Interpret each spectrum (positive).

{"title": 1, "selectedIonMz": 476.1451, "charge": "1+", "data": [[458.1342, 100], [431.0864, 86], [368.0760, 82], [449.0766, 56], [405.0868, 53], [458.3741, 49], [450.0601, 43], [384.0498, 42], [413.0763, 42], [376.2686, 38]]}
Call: Unassigned. Retention 3698 s.

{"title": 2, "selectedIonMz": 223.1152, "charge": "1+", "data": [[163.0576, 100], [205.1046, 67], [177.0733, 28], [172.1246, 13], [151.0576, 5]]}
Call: Not annotated. Retention 3700 s.

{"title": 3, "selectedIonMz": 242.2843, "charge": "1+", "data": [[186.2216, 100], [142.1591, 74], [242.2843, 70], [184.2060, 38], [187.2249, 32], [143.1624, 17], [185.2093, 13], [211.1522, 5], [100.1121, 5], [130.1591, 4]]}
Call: No confident match or formula. Retention 3705 s.

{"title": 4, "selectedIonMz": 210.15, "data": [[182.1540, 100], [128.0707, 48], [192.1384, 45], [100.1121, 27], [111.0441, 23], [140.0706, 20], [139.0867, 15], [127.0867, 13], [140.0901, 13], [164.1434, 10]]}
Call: Not annotated. Retention 3705 s.

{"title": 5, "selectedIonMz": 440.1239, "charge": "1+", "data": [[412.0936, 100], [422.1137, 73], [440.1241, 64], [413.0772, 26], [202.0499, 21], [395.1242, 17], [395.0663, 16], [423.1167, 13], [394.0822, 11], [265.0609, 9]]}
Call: Unassigned. Retention 3730 s.

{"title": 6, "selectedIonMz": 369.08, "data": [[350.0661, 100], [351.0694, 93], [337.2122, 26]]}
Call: No annotation. Retention 3749 s.

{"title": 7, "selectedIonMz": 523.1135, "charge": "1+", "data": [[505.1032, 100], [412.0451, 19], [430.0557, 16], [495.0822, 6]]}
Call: Unknown. Retention 3760 s.

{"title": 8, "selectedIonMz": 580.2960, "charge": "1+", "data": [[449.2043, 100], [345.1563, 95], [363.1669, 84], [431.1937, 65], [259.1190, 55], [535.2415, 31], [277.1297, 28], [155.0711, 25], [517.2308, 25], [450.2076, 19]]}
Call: Not annotated. Retention 3762 s.

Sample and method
Source given for the study: environmental samples
Instrument: LTQ Orbitrap Velos Pro
This injection: health: hydraulic fracturing unimpacted; microcosm type: biotic; material: stream water; time: day 0; treatment: DBNPA biocide; setting: East Elk stream
Study: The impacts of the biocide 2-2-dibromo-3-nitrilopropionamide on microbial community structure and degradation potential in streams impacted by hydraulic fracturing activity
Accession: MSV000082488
